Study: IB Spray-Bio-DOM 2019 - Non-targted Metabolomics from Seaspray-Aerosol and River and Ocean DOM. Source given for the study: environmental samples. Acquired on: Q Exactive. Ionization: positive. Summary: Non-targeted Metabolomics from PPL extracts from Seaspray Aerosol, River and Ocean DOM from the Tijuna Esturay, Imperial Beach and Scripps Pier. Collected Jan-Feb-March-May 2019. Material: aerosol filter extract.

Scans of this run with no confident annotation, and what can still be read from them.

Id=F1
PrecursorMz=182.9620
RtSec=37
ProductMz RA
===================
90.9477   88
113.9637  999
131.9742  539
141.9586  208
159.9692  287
Reads as inorganic or metal-containing ion.

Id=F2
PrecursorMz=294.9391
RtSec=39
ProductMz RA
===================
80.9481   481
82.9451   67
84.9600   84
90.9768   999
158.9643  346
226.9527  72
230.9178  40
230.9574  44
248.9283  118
Reads as inorganic or metal-containing ion.

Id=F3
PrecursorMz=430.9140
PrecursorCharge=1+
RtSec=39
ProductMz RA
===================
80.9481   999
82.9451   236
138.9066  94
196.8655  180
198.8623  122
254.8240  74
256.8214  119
Reads as inorganic or metal-containing ion.

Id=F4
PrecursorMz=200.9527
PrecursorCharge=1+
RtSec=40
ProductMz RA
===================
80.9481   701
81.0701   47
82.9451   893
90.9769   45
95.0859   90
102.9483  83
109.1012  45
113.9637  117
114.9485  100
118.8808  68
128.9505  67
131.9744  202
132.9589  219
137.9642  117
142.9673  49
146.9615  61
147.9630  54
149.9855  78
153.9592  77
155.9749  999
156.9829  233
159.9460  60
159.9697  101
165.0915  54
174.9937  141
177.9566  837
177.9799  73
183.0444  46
Reads as inorganic or metal-containing ion.

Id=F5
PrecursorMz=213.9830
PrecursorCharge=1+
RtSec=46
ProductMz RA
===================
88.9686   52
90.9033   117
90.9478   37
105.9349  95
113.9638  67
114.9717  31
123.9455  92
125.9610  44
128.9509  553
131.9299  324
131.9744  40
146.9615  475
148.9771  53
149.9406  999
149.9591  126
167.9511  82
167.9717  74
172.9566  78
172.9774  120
Reads as inorganic or metal-containing ion.

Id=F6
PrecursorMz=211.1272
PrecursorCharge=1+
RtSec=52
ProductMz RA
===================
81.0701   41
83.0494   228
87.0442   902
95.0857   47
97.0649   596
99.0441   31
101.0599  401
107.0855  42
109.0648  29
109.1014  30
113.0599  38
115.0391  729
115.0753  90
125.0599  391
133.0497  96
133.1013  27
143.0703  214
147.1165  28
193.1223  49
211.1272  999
Formula: undetermined. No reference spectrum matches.

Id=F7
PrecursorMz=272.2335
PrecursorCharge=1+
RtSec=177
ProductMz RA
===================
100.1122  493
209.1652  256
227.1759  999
Precursor loses C2H7N to 227.1759. Candidate ion formulas, none certain: C14H30N3O2+ (score 0.84, explains 100%). The first would be C14H29N3O2 as [M+H]+. Under C14H30N3O2+: peaks explained: 227.1759 C12H23N2O2+, 209.1652 C12H21N2O+, 100.1122 C6H14N+. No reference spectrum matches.

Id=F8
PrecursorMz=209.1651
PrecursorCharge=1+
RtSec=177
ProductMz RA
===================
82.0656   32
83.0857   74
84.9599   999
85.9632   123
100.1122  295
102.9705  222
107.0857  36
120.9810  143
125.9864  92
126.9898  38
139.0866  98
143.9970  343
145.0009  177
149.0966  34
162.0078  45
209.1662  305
Best ion formula, uncertain: C12H21N2O+. This scan alone may not settle the call. Some main peaks are unassigned, so the spectrum may be mixed.

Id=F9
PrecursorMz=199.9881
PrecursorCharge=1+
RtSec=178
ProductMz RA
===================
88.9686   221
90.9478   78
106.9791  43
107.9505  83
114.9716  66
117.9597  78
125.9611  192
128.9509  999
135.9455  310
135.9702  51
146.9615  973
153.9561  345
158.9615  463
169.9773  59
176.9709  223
Reads as inorganic or metal-containing ion.

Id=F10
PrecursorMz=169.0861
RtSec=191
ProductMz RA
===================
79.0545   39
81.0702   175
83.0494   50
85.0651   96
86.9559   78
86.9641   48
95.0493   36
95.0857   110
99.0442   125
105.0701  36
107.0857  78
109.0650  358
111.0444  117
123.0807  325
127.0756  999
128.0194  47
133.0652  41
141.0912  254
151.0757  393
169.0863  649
C9H13O3+; most likely C9H12O3 as [M+H]+. No structure assigned. This scan alone may not settle the call.
Fragment ions: 81.0702 C6H9+ (loss of C3H4O3); 83.0494 C5H7O+ (loss of C4H6O2); 85.0651 C5H9O+ (loss of C4H4O2); 95.0857 C7H11+ (loss of C2H2O3); 99.0442 C5H7O2+ (loss of C4H6O); 107.0857 C8H11+ (loss of CH2O3); 109.0650 C7H9O+ (loss of C2H4O2); 111.0444 C6H7O2+ (loss of C3H6O); 123.0807 C8H11O+ (loss of CH2O2); 127.0756 C7H11O2+ (loss of C2H2O); 133.0652 C9H9O+ (loss of 2 H2O); 141.0912 C8H13O2+ (loss of CO); 151.0757 C9H11O2+ (loss of H2O); 169.0863 C9H13O3+ precursor
Candidates for C9H12O3 [M+H]+, with the chance of each: 3-methyl-4,7-dioxooct-2-enal, CC(=O)CCC(=O)C(C)=CC=O 0.06; 3-acetyl-4-methylhex-3-ene-2,5-dione, CC(=O)C(C)=C(C(C)=O)C(C)=O 0.04; 4-acetylhept-3-ene-2,6-dione, CC(=O)C=C(CC(C)=O)C(C)=O 0.04; CC(=O)C1=C(C)OC2OCCC12 0.04; something else 0.82

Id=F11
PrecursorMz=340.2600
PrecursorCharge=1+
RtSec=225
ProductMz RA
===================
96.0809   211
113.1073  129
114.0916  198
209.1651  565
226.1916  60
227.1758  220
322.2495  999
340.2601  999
[M+H]+ of C18H33N3O3, probably O=C1CCCCCNC(=O)CCCCCNC(=O)CCCCCN1. Likely class: Lactams.
Fragment ions: 96.0809 C6H10N+; 113.1073 C6H13N2+; 114.0916 C6H12NO+; 209.1651 C12H21N2O+ (loss of C6H13NO2); 226.1916 C12H24N3O+ (loss of C6H10O2); 227.1758 C12H23N2O2+ (loss of C6H11NO); 322.2495 C18H32N3O2+ (loss of H2O); 340.2601 C18H34N3O3+ precursor
Candidates for C18H33N3O3 [M+H]+, with the chance of each: O=C1CCCCCNC(=O)CCCCCNC(=O)CCCCCN1 0.75; something else 0.25

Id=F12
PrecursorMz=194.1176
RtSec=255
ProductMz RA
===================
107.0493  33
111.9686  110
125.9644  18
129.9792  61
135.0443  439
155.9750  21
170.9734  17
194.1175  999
Ion formula C11H16NO2+; adduct and structure open. This scan alone may not settle the call.
Fragment ions: 107.0493 C7H7O+ (loss of C4H9NO); 135.0443 C8H7O2+ (loss of C3H9N); 194.1175 C11H16NO2+ precursor

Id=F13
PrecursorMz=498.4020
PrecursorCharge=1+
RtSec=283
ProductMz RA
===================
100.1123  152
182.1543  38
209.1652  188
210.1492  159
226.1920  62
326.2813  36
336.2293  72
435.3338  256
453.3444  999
Precursor loses C2H7N to 453.3444. Formula: undetermined. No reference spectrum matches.

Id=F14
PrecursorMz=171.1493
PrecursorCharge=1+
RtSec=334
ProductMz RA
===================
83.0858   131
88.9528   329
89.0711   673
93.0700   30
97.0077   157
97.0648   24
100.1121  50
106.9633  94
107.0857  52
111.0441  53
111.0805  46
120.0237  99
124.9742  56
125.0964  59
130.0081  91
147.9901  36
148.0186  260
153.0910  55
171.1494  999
C9H19N2O+; most likely C9H18N2O as [M+H]+. No structure assigned.

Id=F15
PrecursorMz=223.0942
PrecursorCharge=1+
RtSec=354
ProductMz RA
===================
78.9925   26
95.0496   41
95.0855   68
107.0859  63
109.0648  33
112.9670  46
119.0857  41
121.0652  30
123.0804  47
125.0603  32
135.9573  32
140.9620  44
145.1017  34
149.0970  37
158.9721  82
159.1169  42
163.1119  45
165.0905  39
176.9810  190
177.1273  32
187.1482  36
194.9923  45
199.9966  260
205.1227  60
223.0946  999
C10H16NaO4+; most likely C10H16O4 as [M+Na]+. No structure assigned.

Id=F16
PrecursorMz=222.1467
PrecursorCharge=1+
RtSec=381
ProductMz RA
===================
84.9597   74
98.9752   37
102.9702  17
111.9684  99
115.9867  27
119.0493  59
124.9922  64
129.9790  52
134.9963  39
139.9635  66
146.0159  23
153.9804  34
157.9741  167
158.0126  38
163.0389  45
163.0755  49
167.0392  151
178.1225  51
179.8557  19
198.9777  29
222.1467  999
Ion formula C11H21NNaO2+; adduct and structure open. Another ion of the same compound would help confirm this.

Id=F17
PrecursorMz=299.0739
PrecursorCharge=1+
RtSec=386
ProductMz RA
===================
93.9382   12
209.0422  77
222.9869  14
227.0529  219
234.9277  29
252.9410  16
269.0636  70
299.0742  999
Best ion formula, uncertain: C11H16NaO8+.
Fragment ions: 209.0422 C8H10NaO5+ (loss of C3H6O3); 227.0529 C8H12NaO6+ (loss of C3H4O2); 269.0636 C10H14NaO7+ (loss of CH2O); 299.0742 C11H16NaO8+ precursor

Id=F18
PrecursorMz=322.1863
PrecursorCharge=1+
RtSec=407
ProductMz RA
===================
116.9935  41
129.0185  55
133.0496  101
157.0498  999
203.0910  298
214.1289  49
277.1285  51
C14H28NO7+; most likely C14H24O7 as [M+NH4]+. No structure assigned.
Fragment ions: 129.0185 C5H5O4+ (loss of C9H23NO3); 133.0496 C5H9O4+ (loss of C9H19NO3); 157.0498 C7H9O4+ (loss of C7H19NO3); 203.0910 C9H15O5+ (loss of C5H13NO2); 277.1285 C12H21O7+ (loss of C2H7N)

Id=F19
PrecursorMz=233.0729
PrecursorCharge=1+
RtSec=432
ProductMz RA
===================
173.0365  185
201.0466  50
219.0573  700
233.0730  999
Reads as calcium adduct ion (CaC11H15NO2+).
